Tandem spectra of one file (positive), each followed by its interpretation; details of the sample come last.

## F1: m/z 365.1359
+++ 20-100%: 143.1069 [C8H15O2+]	144.1098	365.1341 [precursor]
++ 5-20%: 81.0701 [C6H9+]	95.0853 [C7H11+]	107.0856 [C8H11+]	119.0853 [C9H11+]	121.1012 [C9H13+]	135.0802 [C9H11O+]	145.1011 [C11H13+]	157.1002 [C12H13+]	159.1168 [C12H15+]	185.1328 [C14H17+]	212.9729	269.1522	273.1860	305.2107	329.2086
+ 0-5%: 93.0699 [C7H9+]	105.0695 [C8H9+]	149.0962 [C10H13O+]	213.1263
ID: Tentative composition C20H22NaO5+. This scan alone may not settle the call. Estimated probability 0.87. Retention 10.5 min.

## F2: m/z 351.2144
+++ 20-100%: 351.2137 [precursor]
++ 5-20%: 95.0856 [C7H11+]	99.0439 [C5H7O2+]	105.0696 [C8H9+]	109.1009 [C8H13+]	133.1008 [C10H13+]	145.1013 [C11H13+]	157.1012 [C12H13+]	159.1174 [C12H15+]	179.1064 [C11H15O2+]	185.1326 [C14H17+]
+ 0-5%: 81.0701 [C6H9+]	97.0647 [C6H9O+]	119.0858 [C9H11+]	121.1010 [C9H13+]	123.1169 [C9H15+]	147.1171 [C11H15+]	199.1119	255.1752 [C18H23O+ loss of H9NaO4]	273.1862	291.1736	319.1361
ID: Ion C18H32NaO5+, likely [M+Na]+ of C18H32O5; structure open. Another ion of the same compound would help confirm this. Estimated probability 0.74. Retention 10.5 min.

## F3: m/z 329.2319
+++ 20-100%: 81.0700 [C6H9+]	83.0492 [C5H7O+]	95.0855 [C7H11+]	111.0441 [C6H7O2+]	115.0753 [C6H11O2+]	129.0546 [C6H9O3+]	143.0703 [C7H11O3+]	161.0809 [C7H13O4+]
++ 5-20%: 93.0701 [C7H9+]	97.0647 [C6H9O+]	107.0855 [C8H11+]	109.1011 [C8H13+]	121.1012 [C9H13+]	123.1170 [C9H15+]	133.1013 [C10H13+]	135.1168 [C10H15+]	145.1014 [C11H13+]	201.1650	269.1545	269.1905	279.2306	297.2107
ID: Ion C18H33O5+, likely [M+H]+ of C18H32O5; structure open. Estimated probability 0.85. Retention 10.6 min.

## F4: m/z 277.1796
+++ 20-100%: 161.0961 [C11H13O+]	165.0555 [C9H9O3+]	175.1118 [C12H15O+]	203.1065 [C13H15O2+ loss of C4H10O]	221.1176 [C13H17O3+ loss of C4H8]	245.1542 [C16H21O2+ loss of CH4O]	277.1803 [precursor]
++ 5-20%: 81.0699 [C6H9+]	93.0699 [C7H9+]	95.0855 [C7H11+]	105.0699 [C8H9+]	119.0854 [C9H11+]	133.1012 [C10H13+]	147.1166 [C11H15+]	171.1169 [C13H15+]	179.1067 [C11H15O2+ loss of C6H10O]	185.1323 [C14H17+ loss of C3H8O3]	203.1427 [C14H19O+ loss of C3H6O2]	217.1218 [C14H17O2+ loss of C3H8O]	217.1592 [C15H21O+ loss of C2H4O2]	259.1696 [C17H23O2+ loss of H2O]	259.2065
ID: Ion formula C17H25O3+; adduct and structure open. This scan alone may not settle the call. Estimated probability 0.98. Retention 10.4 min.

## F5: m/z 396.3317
+++ 20-100%: 85.1012 [C6H13+]	89.0597 [C4H9O2+]	133.0858 [C6H13O3+]	239.1485 [C10H23O6+]	379.3064 [C20H43O6+ loss of NH3]	396.3368
++ 5-20%: 95.0857 [C7H11+]	98.0965	116.1071	119.0855 [C9H11+]	121.0650 [C8H9O+]	177.1119 [C8H17O4+]	227.1429	241.1578	251.1427	255.1369	287.1636	301.1812	315.1577	319.1907	347.1844	355.1892
ID: Ion C20H46NO6+, likely [M+NH4]+ of C20H42O6; structure open. Likely class: Organooxygen compounds. Estimated probability 0.74. Retention 10.4 min.
Structure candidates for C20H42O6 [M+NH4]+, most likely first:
- 0.38 2-[2-[2-[2-(2-decoxyethoxy)ethoxy]ethoxy]ethoxy]ethanol, CCCCCCCCCCOCCOCCOCCOCCOCCO
- 0.62 not listed

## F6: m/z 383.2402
+++ 20-100%: 383.2414 [precursor]
++ 5-20%: 327.1413
+ 0-5%: 81.0701 [C6H9+]	95.0859 [C7H11+]	105.0702 [C8H9+]	109.1013 [C8H13+]	119.0853 [C9H11+]	121.1014 [C9H13+]	133.1012 [C10H13+]	165.0909 [C10H13O2+]	177.0909 [C11H13O2+]	187.1121 [C13H15O+]	207.1180	243.1395	267.1202 [C12H20NaO5+]	281.1368 [C13H22NaO5+]	291.1723	323.1641	323.2008	347.2204	351.1591	351.1976
ID: Ion C19H36NaO6+, likely [M+Na]+ of C19H36O6; structure open. Likely class: Fatty Acyls. Another ion of the same compound would help confirm this. Estimated probability 0.91. Retention 10.6 min.

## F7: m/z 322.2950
+++ 20-100%: 85.1013 [C6H13+]	89.0597	133.0859	151.0965 [C6H15O4+]
++ 5-20%: 107.0702 [C4H11O3+]	305.2688 [C17H37O4+ loss of NH3]
ID: Tentatively 2-[2-(2-undecoxyethoxy)ethoxy]ethanol, CCCCCCCCCCCOCCOCCOCCO or a related isomer (C17H36O4, [M+NH4]+). Likely class: Organooxygen compounds. Estimated probability 0.69. Retention 10.7 min.
Structure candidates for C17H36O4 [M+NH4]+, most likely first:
- 0.69 2-[2-(2-undecoxyethoxy)ethoxy]ethanol, CCCCCCCCCCCOCCOCCOCCO
- 0.07 2-[2-[2-(9-methyldecoxy)ethoxy]ethoxy]ethanol, CC(C)CCCCCCCCOCCOCCOCCO
- 0.24 not listed

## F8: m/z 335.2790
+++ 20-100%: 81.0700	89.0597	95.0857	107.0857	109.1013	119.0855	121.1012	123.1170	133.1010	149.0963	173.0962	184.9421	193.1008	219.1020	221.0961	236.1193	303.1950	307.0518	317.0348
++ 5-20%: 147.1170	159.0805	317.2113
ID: Tentative composition C18H39O5+. This scan alone may not settle the call. Retention 10.4 min.

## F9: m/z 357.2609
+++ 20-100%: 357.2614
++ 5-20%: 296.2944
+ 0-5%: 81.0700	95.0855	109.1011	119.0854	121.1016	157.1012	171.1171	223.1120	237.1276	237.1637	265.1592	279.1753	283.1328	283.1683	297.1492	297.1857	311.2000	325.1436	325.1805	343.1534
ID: Ion formula C18H38NaO5+; adduct and structure open. Another ion of the same compound would help confirm this. Retention 10.4 min.

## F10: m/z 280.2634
+++ 20-100%: 81.0700 [C6H9+]	83.0856 [C6H11+]	93.0698 [C7H9+]	95.0855 [C7H11+]	97.1012 [C7H13+]	100.0756 [C5H10NO+]	107.0854 [C8H11+]	109.1012 [C8H13+]	119.0857 [C9H11+]	121.1012 [C9H13+]	123.1168 [C9H15+]	133.1012 [C10H13+]	147.1171 [C11H15+]	149.0234	150.0268	161.1328	219.0569	220.0603	245.2266 [C18H29+ loss of H2O + NH3]	263.2372 [C18H31O+ loss of NH3]	265.1179	280.2638 [precursor]
ID: Tentatively the lipid FA 18:2 amide (C18H33NO, [M+H]+). Estimated probability 0.60. Retention 10.6 min.

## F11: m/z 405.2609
+++ 20-100%: 149.0234 [C8H5O3+]	405.2632 [precursor]
++ 5-20%: 107.0859 [C8H11+]	109.1012 [C8H13+]	127.1119 [C8H15O+]	167.0344 [C8H7O4+]
+ 0-5%: 81.0703 [C6H9+]	93.0703 [C7H9+]	95.0860 [C7H11+]	119.0857 [C9H11+]	121.1013 [C9H13+]	145.1017 [C11H13+]	159.1167 [C12H15+]	171.1174 [C13H15+]	173.1324 [C13H17+]	183.1166 [C14H15+]	211.1484 [C16H19+]	299.1649	313.1801	369.1655	369.2058	373.2001
ID: Ion C22H38NaO5+, likely [M+Na]+ of C22H38O5; structure open. Another ion of the same compound would help confirm this. Estimated probability 0.89. Retention 10.5 min.

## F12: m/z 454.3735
+++ 20-100%: 85.1014 [C6H13+]	89.0598 [C4H9O2+]	133.0860 [C6H13O3+]	437.3476 [C23H49O7+ loss of NH3]
++ 5-20%: 109.1014 [C8H13+]	121.1014 [C9H13+]	133.1010 [C10H13+]	153.0911 [C9H13O2+]	177.1125 [C8H17O4+]	243.2320 [C15H31O2+]	283.1753 [C12H27O7+]
+ 0-5%: 97.1012 [C7H13+]	117.0906 [C6H13O2+]	173.1324 [C13H17+]	197.1329 [C15H17+]	327.2342	379.2652	413.1837
ID: Tentatively CCCCCCCCCCCOCCOCCOCCOCCOCCOCCO or a related isomer (C23H48O7, [M+NH4]+). Likely class: Organooxygen compounds. Estimated probability 0.64. Retention 10.7 min.
Structure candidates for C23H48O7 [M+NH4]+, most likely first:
- 0.64 CCCCCCCCCCCOCCOCCOCCOCCOCCOCCO
- 0.36 not listed

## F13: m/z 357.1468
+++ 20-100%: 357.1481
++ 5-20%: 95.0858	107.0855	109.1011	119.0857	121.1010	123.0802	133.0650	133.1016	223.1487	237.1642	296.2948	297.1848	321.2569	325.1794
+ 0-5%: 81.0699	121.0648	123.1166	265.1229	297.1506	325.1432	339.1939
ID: Small ions: 133.1016 C10H13+, 123.1166 C9H15+, 123.0802 C8H11O+, 121.1010 C9H13+, 121.0648 C8H9O+, 119.0857 C9H11+, 109.1011 C8H13+, 107.0855 C8H11+, 95.0858 C7H11+, 81.0699 C6H9+. Formula: undetermined. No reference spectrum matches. Retention 10.5 min.

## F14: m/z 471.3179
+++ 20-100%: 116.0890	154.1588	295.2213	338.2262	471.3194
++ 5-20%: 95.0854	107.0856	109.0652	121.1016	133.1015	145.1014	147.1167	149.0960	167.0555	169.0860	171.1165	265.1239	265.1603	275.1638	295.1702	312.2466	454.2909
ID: Losses from the precursor: NH3 to 454.2909. Small ions: 171.1165 C13H15+, 169.0860 C9H13O3+, 154.1588 C10H20N+, 149.0960 C10H13O+, 147.1167 C11H15+, 145.1014 C11H13+, 133.1015 C10H13+, 121.1016 C9H13+, 109.0652 C7H9O+, 107.0856 C8H11+, 95.0854 C7H11+. Formula: undetermined. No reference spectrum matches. Retention 10.6 min.

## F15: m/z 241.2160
+++ 20-100%: 81.0700 [C6H9+]	83.0856 [C6H11+]	95.0855 [C7H11+]	107.0855 [C8H11+]	109.1012 [C8H13+]	121.1012 [C9H13+]	200.2009	241.2159 [precursor]
++ 5-20%: 85.0649 [C5H9O+]	93.0700 [C7H9+]	97.1013 [C7H13+]	111.0802 [C7H11O+]	123.1170 [C9H15+]	135.1168	145.1012	149.1326	163.1481 [C12H19+ loss of C3H10O2]	171.1167	181.1010	185.0961	205.1951 [C15H25+ loss of 2 H2O]	223.1491
ID: Ion C15H29O2+, likely [M+H]+ of C15H28O2; structure open. Estimated probability 0.85. Retention 10.3 min.

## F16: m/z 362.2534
+++ 20-100%: 111.0441 [C6H7O2+]	115.0754 [C6H11O2+]	125.0962 [C8H13O+]	129.0546 [C6H9O3+]	135.1167 [C10H15+]	143.0706 [C7H11O3+]	143.1067 [C8H15O2+]	153.1271 [C10H17O+]	157.1224 [C9H17O2+]	161.0810 [C7H13O4+]	267.1753	327.1955	345.2059
++ 5-20%: 83.0857 [C6H11+]	97.1014 [C7H13+]	101.0597 [C5H9O2+]	119.0857 [C9H11+]	129.0910 [C7H13O2+]	147.0651 [C6H11O4+]	185.1537 [C11H21O2+]	285.1845	331.2119 [C17H31O6+ loss of CH5N]
ID: Ion C18H36NO6+, likely [M+NH4]+ of C18H32O6; structure open. Estimated probability 0.85. Retention 10.5 min.

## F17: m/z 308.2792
+++ 20-100%: 85.1012 [C6H13+]	89.0597	133.0859	151.0965 [C6H15O4+]	291.2530 [C16H35O4+ loss of NH3]
++ 5-20%: 107.0703 [C4H11O3+]
ID: Tentatively 2-[2-(2-decoxyethoxy)ethoxy]ethanol, CCCCCCCCCCOCCOCCOCCO or a related isomer (C16H34O4, [M+NH4]+). Likely class: Organooxygen compounds. Estimated probability 0.56. Retention 10.4 min.
Structure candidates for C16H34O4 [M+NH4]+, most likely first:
- 0.56 2-[2-(2-decoxyethoxy)ethoxy]ethanol, CCCCCCCCCCOCCOCCOCCO
- 0.11 2-[2-[2-(8-methylnonoxy)ethoxy]ethoxy]ethanol, CC(C)CCCCCCCOCCOCCOCCO
- 0.33 not listed

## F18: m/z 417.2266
+++ 20-100%: 417.2289 [precursor]
++ 5-20%: 85.0648 [C5H9O+]	95.0856 [C7H11+]	107.0857 [C8H11+]	119.0856 [C9H11+]	133.1011 [C10H13+]	135.0802 [C9H11O+]	143.0859 [C11H11+]	157.1011 [C12H13+]	159.1173 [C12H15+]	171.1171 [C13H15+]	209.1331 [C16H17+]	213.1276 [C15H17O+]	223.1483 [C17H19+]	279.1750 [C20H23O+]	289.1777	297.1848 [C20H25O2+]	307.1692 [C21H23O2+]	325.1768	339.1949 [C22H27O3+ loss of C2H6O3]	381.1663	385.2000 [C23H29O5+ loss of CH4O]
ID: Tentative composition C24H33O6+. Estimated probability 0.76. Retention 10.3 min.

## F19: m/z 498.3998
+++ 20-100%: 89.0598 [C4H9O2+]	133.0858 [C6H13O3+]
++ 5-20%: 85.1013 [C6H13+]	87.0441 [C4H7O2+]	93.0696 [C7H9+]	95.0860 [C7H11+]	97.1016 [C7H13+]	105.0699 [C8H9+]	107.0859 [C8H11+]	117.0911 [C6H13O2+]	119.0857 [C9H11+]	125.0963 [C8H13O+]	153.0909 [C9H13O2+]	159.1170 [C12H15+]	171.0152	177.1124 [C8H17O4+]	243.2324 [C15H31O2+]	252.9254	279.1180	327.1989	358.1491	481.3735 [C25H53O8+ loss of NH3]
ID: Tentatively CCCCCCCCCCCOCCOCCOCCOCCOCCOCCOCCO or a related isomer (C25H52O8, [M+NH4]+). Likely class: Organooxygen compounds. Estimated probability 0.52. Retention 10.7 min.
Structure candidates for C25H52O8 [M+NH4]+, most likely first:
- 0.52 CCCCCCCCCCCOCCOCCOCCOCCOCCOCCOCCO
- 0.48 not listed

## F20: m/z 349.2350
+++ 20-100%: 89.0598	349.2353 [precursor]
++ 5-20%: 85.1013 [C6H13+]	133.0859	151.0965 [C6H15O4+]
+ 0-5%: 81.0698 [C6H9+]	93.0702 [C7H9+]	107.0702 [C4H11O3+]	109.1011 [C8H13+]	119.0858 [C9H11+]	121.1010 [C9H13+]	145.1007 [C11H13+]	147.1166 [C11H15+]	161.1326 [C12H17+]	195.1227	203.1430	209.1378	211.1472 [C16H19+]	271.2046	289.1219	299.2002	317.2102
ID: Tentative composition C19H34NaO4+. Estimated probability 0.53. Retention 10.6 min.

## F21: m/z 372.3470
+++ 20-100%: 283.2632 [C18H35O2+ loss of C4H11NO]	372.3480 [precursor]
++ 5-20%: 83.0857 [C6H11+]	95.0858 [C7H11+]	98.0965 [C6H12N+]	109.1013 [C8H13+]	116.1069 [C6H14NO+]	295.1693
+ 0-5%: 81.0703 [C6H9+]	97.1014 [C7H13+]	107.0854	121.1013	123.1169	235.1477	263.1429	311.3149
ID: Tentatively 2-hexadecanoyloxyethyl-(2-hydroxyethyl)-dimethylazanium, CCCCCCCCCCCCCCCC(=O)OCC[N+](C)(C)CCO or a related isomer (C22H46NO3, [M]+). Estimated probability 0.62. Retention 10.6 min.
Structure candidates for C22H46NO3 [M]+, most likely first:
- 0.62 2-hexadecanoyloxyethyl-(2-hydroxyethyl)-dimethylazanium, CCCCCCCCCCCCCCCC(=O)OCC[N+](C)(C)CCO
- 0.38 not listed

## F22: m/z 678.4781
+++ 20-100%: 85.1013 [C6H13+]	87.0441 [C4H7O2+]	89.0598 [C4H9O2+]	133.0859 [C6H13O3+]	247.2059 [C17H27O+]	291.2319 [C19H31O2+]
++ 5-20%: 121.0648 [C8H9O+]	131.0704 [C6H11O3+]	147.0804 [C10H11O+]	149.0959 [C10H13O+]	165.0910 [C10H13O2+]	177.1122 [C8H17O4+]	209.1174 [C12H17O3+]	661.4543
+ 0-5%: 135.0805	163.1116 [C11H15O+]	175.0965	191.1069	193.1225	273.2221 [C19H29O+]	335.2574 [C21H35O3+]	678.4794 [precursor]
ID: Tentatively CCCCCCCCCc1ccc(OCCOCCOCCOCCOCCOCCOCCOCCOCCOCCO)cc1 or a related isomer (C35H64O11, [M+NH4]+). Likely class: Phenol ethers. Estimated probability 0.52. Retention 10.7 min.
Structure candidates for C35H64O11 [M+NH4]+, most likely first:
- 0.18 CCCCCCCCCc1ccc(OCCOCCOCCOCCOCCOCCOCCOCCOCCOCCO)cc1
- 0.14 CCCCCCC(C)(C)c1ccc(OCCOCCOCCOCCOCCOCCOCCOCCOCCOCCO)cc1
- 0.06 CC(C)CC(C)CC(C)c1ccc(OCCOCCOCCOCCOCCOCCOCCOCCOCCOCCO)cc1
- 0.62 not listed

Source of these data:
Source given for the study: environmental samples
Mass spectrometer: Q Exactive
Study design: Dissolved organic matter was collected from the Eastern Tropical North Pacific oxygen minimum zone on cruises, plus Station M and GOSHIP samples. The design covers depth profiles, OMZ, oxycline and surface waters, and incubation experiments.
Extract: solid phase extraction (PPL), methanol
Material: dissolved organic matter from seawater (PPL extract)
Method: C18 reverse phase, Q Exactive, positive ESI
Title: Lab ETNP 2017 and 2018
Keywords: DOM, marine metabolomes
